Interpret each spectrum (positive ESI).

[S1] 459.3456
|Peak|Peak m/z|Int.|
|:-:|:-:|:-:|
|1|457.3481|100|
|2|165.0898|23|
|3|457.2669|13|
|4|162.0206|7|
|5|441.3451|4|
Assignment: Ion formula probably C29H47O4+. This spectrum alone may not be enough to confirm it. Some main peaks are unassigned, so the spectrum may be mixed. RT 507 s.

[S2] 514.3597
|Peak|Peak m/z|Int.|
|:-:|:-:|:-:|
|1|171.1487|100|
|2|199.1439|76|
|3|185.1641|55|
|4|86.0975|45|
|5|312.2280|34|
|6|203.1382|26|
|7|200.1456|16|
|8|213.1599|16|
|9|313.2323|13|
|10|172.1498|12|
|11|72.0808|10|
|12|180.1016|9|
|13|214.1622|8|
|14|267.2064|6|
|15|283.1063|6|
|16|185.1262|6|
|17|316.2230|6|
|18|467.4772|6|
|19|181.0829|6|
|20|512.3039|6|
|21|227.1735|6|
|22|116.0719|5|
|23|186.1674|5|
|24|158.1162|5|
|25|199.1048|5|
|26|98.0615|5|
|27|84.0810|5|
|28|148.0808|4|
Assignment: C25H48N5O6+; most likely C25H47N5O6 as [M+H]+. No structure assigned. RT 271 s.
Chance of each structure for C25H47N5O6 [M+H]+: CCC(NC(=O)C(NC(=O)C(N)C(C)C)C(C)C)C(=O)NC(CC(C)C)C(=O)NC(C(=O)O)C(C)C, p=23% | CC(C)C(N)C(=O)NC(C(=O)NC(C(=O)NC(C(=O)NC(C(=O)O)C(C)C)C(C)C)C(C)C)C(C)C, p=20% | CCC(C)C(NC(=O)CNC(=O)C(C)(C)NC(=O)C(N)CC(C)C)C(=O)NC(CC(C)C)C(=O)OC, p=5% | not listed, p=52%
Assigned peaks: 72.0808: C4H10N+ | 84.0810: C5H10N+ | 171.1487: C9H19N2O+ | 180.1016: C10H14NO2+ | 185.1641: C10H21N2O+ | 199.1439: C10H19N2O2+ | 203.1382: C9H19N2O3+ | 213.1599: C11H21N2O2+ | 267.2064: C15H27N2O2+ | 312.2280: C16H30N3O3+ | 316.2230: C15H30N3O4+

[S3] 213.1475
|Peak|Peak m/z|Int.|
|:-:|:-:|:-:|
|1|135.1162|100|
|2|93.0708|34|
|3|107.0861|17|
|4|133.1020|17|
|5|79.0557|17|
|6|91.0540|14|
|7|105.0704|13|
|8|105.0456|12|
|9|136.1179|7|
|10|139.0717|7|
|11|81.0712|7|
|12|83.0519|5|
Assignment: Ion formula probably C12H21O3+. A better scan would help confirm this. RT 229 s.
Chance of each structure for C12H20O3 [M+H]+: Dihydrojasmonic Acid, CCCCCC1C(=O)CCC1CC(=O)O, p=14% | not listed, p=86%
Assigned peaks: 91.0540: C7H7+ | 105.0704: C8H9+ | 107.0861: C8H11+ | 135.1162: C10H15+ (C2H6O3 lost)

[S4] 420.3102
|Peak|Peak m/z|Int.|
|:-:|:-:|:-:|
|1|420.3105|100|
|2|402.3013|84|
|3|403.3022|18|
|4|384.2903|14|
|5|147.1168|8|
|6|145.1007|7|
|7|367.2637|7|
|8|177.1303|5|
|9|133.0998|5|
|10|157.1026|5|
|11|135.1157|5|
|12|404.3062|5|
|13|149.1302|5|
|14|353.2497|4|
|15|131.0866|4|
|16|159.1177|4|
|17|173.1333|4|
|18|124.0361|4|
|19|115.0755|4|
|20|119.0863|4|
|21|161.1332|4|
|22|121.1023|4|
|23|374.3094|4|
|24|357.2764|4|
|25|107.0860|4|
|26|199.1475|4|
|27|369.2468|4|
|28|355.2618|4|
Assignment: C25H42NO4+; most likely C25H41NO4 as [M+H]+. No structure assigned. RT 317 s.
Assigned peaks: 107.0860: C8H11+ | 115.0755: C6H11O2+ | 135.1157: C10H15+ | 145.1007: C11H13+ | 147.1168: C11H15+ | 199.1475: C15H19+ | 355.2618: C24H35O2+ (CH7NO2 lost) | 357.2764: C24H37O2+ (CH5NO2 lost) | 367.2637: C25H35O2+ (2 H2O + NH3 lost) | 384.2903: C25H38NO2+ (2 H2O lost) | 402.3013: C25H40NO3+ (H2O lost) | 420.3105: C25H42NO4+ (precursor)

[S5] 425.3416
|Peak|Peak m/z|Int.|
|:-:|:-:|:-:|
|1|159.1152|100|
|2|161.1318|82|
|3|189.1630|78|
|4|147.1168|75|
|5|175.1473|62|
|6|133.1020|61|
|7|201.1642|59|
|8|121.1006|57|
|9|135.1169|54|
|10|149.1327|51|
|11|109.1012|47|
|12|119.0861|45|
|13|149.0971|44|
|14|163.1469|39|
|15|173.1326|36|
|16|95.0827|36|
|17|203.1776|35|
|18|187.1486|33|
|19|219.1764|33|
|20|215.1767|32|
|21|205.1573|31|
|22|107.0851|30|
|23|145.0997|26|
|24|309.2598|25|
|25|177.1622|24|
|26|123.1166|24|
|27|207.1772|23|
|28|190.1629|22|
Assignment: Low-mass fragments fit 173.1326 C13H17+, 163.1469 C12H19+, 161.1318 C12H17+, 149.1327 C11H17+, 147.1168 C11H15+, 135.1169 C10H15+, 123.1166 C9H15+, 121.1006 C9H13+, 119.0861 C9H11+, 109.1012 C8H13+, 107.0851 C8H11+. No formula scored well. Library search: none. RT 424 s.

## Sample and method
Species: Mus musculus
Mass spectrometer: maXis
Study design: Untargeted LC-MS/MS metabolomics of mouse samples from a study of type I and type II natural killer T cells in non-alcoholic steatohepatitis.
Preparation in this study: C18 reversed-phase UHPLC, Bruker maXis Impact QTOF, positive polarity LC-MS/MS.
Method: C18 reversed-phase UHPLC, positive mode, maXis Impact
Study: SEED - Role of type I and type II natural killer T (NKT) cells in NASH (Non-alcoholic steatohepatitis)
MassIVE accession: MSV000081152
